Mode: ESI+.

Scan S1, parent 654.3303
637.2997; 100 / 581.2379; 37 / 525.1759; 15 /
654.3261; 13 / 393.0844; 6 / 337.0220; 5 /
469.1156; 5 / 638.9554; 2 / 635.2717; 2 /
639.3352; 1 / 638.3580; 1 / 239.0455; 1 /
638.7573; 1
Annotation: Ion formula probably C33H54NO8P2+. The call may need more than this one scan. Retention time: 2.6 min.

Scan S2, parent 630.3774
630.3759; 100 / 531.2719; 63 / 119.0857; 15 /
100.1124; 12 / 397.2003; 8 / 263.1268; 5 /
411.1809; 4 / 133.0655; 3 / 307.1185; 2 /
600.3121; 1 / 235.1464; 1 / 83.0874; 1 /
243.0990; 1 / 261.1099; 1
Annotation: Fragments with one fitting formula: 119.0857 C9H11+, 100.1124 C6H14N+. Candidate ion formulas, none certain: C39H52NO6+ 0.46. Retention time: 2.6 min.

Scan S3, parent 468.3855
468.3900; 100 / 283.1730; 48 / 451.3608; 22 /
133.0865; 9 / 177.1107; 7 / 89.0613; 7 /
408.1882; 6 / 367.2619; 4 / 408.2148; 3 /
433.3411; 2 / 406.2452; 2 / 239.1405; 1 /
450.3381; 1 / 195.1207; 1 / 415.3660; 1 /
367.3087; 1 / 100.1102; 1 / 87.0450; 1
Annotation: Ion formula probably C24H54NO7+. The call may need more than this one scan. Retention time: 3.0 min.

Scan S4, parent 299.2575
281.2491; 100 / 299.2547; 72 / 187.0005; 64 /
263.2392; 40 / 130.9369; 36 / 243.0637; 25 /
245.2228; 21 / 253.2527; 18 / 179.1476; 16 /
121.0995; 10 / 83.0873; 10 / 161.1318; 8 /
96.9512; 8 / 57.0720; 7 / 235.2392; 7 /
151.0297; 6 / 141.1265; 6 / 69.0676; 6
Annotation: Losses from the precursor: H2O to 281.2491, CH2O2 to 253.2527. Retention time: 1.1 min.

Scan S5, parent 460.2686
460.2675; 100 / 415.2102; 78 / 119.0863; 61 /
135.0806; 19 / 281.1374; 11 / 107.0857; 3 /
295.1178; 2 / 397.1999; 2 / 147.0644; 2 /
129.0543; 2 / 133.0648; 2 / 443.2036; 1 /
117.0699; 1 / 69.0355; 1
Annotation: Ion formula probably C26H38NO6+. (p = 0.59). Retention time: 0.6 min.
Peaks:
460.2675: precursor
415.2102: C24H31O6+
281.1374: C15H21O5+
135.0806: C9H11O+
119.0863: C9H11+

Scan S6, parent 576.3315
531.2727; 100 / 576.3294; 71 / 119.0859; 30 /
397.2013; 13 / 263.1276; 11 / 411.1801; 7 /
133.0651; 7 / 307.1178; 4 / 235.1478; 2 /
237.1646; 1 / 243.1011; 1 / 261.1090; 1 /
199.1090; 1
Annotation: Fragments with one fitting formula: 119.0859 C9H11+. Candidate ion formulas, none certain: C35H46NO6+ 0.10. Retention time: 2.6 min.

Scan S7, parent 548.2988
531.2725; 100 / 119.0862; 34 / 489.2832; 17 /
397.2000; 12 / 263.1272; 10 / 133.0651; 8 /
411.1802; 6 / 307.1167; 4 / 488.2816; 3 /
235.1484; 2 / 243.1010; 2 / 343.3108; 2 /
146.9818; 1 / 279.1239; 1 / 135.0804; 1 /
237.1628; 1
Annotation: Likely formula C33H38O6 ([M+NH4]+, ion C33H42NO6+). (p = 0.90). Retention time: 2.2 min.
Peaks:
531.2725: C33H39O6+
411.1802: C24H27O6+
397.2000: C24H29O5+
307.1167: C16H19O6+
263.1272: C15H19O4+
133.0651: C9H9O+
119.0862: C9H11+

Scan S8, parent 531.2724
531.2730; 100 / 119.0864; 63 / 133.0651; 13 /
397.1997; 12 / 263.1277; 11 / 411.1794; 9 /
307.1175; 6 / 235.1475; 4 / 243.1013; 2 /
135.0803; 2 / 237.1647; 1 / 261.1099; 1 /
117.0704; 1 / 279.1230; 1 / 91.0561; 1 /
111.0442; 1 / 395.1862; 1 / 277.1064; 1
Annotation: Ion formula probably C33H39O6+. Another ion of the same compound would help confirm this. (p = 0.88). Retention time: 2.6 min.
Peaks:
531.2730: precursor
411.1794: C24H27O6+
397.1997: C24H29O5+
307.1175: C16H19O6+
263.1277: C15H19O4+
235.1475: C18H19+
133.0651: C9H9O+
119.0864: C9H11+

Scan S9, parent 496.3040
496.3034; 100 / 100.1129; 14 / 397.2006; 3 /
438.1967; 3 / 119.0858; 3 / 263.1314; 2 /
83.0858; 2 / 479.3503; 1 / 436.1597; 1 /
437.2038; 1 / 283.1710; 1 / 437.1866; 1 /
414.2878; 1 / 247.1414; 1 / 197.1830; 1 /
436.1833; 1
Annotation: Fragments with one fitting formula: 119.0858 C9H11+, 100.1129 C6H14N+, 83.0858 C6H11+. Candidate ion formulas, none certain: C30H42NO5+ 0.43. Retention time: 0.9 min.

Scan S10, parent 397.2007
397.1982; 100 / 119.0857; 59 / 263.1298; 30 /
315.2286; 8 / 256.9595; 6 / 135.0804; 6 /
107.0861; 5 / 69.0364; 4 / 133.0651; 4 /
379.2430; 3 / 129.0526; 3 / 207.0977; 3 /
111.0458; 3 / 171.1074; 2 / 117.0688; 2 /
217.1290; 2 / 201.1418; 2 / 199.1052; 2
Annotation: Fragments with one fitting formula: 119.0857 C9H11+, 107.0861 C8H11+. Retention time: 2.6 min.

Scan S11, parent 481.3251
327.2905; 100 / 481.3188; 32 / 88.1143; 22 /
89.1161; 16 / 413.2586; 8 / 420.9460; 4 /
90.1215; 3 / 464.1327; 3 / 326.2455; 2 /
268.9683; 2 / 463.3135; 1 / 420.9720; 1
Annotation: Candidate ion formulas, none certain: C26H45N2O6+ 0.44. Retention time: 3.8 min.

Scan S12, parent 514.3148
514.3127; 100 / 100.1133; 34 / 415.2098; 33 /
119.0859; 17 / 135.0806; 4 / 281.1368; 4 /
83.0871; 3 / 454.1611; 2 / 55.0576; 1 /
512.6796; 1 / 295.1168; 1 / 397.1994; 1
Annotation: Fragments with one fitting formula: 135.0806 C9H11O+, 119.0859 C9H11+. Retention time: 0.7 min.

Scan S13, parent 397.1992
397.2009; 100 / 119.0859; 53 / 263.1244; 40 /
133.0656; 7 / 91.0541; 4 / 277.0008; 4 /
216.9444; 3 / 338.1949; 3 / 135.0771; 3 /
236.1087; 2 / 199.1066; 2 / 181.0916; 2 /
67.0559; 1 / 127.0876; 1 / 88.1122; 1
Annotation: Ion formula C24H29O5+; adduct and structure open. A better scan would help confirm this. (p = 0.96). Retention time: 3.0 min.
Peaks:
397.2009: precursor
133.0656: C9H9O+
119.0859: C9H11+
91.0541: C7H7+

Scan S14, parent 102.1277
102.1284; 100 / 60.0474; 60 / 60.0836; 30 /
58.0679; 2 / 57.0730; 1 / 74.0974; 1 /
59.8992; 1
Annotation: Ion formula probably C6H16N+. Retention time: 3.0 min.

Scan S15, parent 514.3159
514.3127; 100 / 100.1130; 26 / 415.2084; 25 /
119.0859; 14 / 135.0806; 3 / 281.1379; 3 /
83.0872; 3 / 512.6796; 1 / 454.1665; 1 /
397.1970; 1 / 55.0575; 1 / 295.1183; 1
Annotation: Fragments with one fitting formula: 135.0806 C9H11O+, 119.0859 C9H11+. Retention time: 0.5 min.

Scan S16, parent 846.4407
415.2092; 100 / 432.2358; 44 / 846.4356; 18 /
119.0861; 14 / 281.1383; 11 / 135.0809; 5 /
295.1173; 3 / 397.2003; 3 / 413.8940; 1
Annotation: Fragments with one fitting formula: 135.0809 C9H11O+, 119.0861 C9H11+. Retention time: 0.6 min.

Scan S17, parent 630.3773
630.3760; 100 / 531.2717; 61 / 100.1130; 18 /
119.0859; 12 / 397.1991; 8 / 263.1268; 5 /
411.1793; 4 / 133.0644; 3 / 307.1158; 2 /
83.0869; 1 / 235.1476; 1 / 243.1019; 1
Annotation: Fragments with one fitting formula: 119.0859 C9H11+, 100.1130 C6H14N+. Candidate ion formulas, none certain: C39H52NO6+ 0.40. Retention time: 2.8 min.

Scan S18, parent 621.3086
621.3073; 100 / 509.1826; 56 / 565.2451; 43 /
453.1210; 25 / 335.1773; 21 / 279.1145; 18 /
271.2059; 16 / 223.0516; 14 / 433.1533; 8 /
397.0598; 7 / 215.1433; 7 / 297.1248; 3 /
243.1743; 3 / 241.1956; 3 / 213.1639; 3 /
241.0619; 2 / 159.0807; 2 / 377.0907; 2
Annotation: Likely formula C33H50O7P2 ([M+H]+, ion C33H51O7P2+). Class: Benzene and substituted derivatives. (p = 0.96). Retention time: 4.7 min.
Peaks:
621.3073: precursor
565.2451: C29H43O7P2+
453.1210: C21H27O7P2+
433.1533: C19H31O7P2+
397.0598: C17H19O7P2+
335.1773: C19H28O3P+
297.1248: C15H22O4P+
279.1145: C15H20O3P+
271.2059: C19H27O+
243.1743: C17H23O+
241.1956: C18H25+
241.0619: C11H14O4P+
223.0516: C11H12O3P+
215.1433: C15H19O+
213.1639: C16H21+
159.0807: C11H11O+
Ranked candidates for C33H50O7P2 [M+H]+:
30% CC(C)(C)c1ccc(OP2OCC3(CO2)COP(=O)(Oc2ccc(C(C)(C)C)cc2C(C)(C)C)OC3)c(C(C)(C)C)c1
4% CC(C)(C)c1ccc(OP2(=O)OCC3(CO2)COP(=O)(c2ccc(C(C)(C)C)cc2C(C)(C)C)OC3)c(C(C)(C)C)c1 (in silico)
66% not listed

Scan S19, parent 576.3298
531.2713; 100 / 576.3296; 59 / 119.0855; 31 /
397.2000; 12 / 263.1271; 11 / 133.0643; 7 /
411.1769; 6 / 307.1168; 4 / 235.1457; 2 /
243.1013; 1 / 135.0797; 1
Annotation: Fragments with one fitting formula: 119.0855 C9H11+. Candidate ion formulas, none certain: C28H51NO9P+ 0.17. Retention time: 2.8 min.

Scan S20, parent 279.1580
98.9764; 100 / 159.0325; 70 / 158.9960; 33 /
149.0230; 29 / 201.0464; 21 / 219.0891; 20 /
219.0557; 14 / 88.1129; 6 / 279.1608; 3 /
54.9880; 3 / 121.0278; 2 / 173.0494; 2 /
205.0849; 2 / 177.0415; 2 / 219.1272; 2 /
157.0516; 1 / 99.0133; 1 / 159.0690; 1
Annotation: Probably not a sample metabolite as such: calcium adduct ion, CaC10H27N2O4+. (p = 0.73). Retention time: 3.6 min.

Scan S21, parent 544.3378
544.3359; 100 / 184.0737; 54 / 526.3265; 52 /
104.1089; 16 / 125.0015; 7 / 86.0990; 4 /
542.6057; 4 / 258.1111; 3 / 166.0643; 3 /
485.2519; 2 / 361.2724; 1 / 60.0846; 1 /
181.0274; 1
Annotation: Ion formula probably C26H52NNaO7P+. Class: Glycerophospholipids. Another ion of the same compound would help confirm this. (p = 0.85). Retention time: 1.3 min.
Peaks:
544.3359: precursor
526.3265: C26H50NNaO6P+
166.0643: C12H8N+

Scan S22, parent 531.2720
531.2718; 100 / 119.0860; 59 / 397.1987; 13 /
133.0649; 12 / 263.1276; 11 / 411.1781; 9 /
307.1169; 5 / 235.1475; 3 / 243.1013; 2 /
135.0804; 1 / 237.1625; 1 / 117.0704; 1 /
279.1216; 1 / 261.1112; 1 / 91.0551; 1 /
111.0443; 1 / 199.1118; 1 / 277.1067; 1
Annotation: Ion formula probably C33H39O6+. Another ion of the same compound would help confirm this. (p = 0.75). Retention time: 2.8 min.
Peaks:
531.2718: precursor
307.1169: C16H19O6+
263.1276: C15H19O4+
235.1475: C18H19+
133.0649: C9H9O+
119.0860: C9H11+

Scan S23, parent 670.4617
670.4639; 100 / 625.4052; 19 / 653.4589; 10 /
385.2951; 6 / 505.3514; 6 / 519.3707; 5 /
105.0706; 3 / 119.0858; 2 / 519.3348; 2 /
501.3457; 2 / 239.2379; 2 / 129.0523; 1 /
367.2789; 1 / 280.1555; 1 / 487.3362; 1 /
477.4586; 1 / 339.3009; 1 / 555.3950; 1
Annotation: Losses from the precursor: C2H7N to 625.4052. Fragments with one fitting formula: 119.0858 C9H11+, 105.0706 C8H9+. Retention time: 4.9 min.

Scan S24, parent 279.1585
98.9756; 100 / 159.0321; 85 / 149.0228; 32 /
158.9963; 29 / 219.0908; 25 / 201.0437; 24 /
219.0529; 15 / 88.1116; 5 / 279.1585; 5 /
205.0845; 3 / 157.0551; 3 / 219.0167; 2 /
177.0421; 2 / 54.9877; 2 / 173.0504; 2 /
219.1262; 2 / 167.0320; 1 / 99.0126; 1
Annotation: Probably not a sample metabolite as such: calcium adduct ion, CaC10H27N2O4+. (p = 0.73). Retention time: 3.4 min.

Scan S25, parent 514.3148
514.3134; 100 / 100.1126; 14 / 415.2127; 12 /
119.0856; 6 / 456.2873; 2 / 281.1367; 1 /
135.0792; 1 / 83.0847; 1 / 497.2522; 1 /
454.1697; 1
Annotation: Fragments with one fitting formula: 119.0856 C9H11+, 100.1126 C6H14N+. Retention time: 1.0 min.

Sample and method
Sample origin: Rattus norvegicus
Study design: Plasma metabolomics of rats selected for high or low response to training (HRT, LRT) or high or low intrinsic running capacity (HCR, LCR). Aged rats were trained or left untrained, and young, mature and old animals were compared.
Sample metadata: method: RP LC-QTOF; material: plasma; time: 106 week of age; treatment: untrained control; strain: high responder to training (HRT); sex: Female
Project: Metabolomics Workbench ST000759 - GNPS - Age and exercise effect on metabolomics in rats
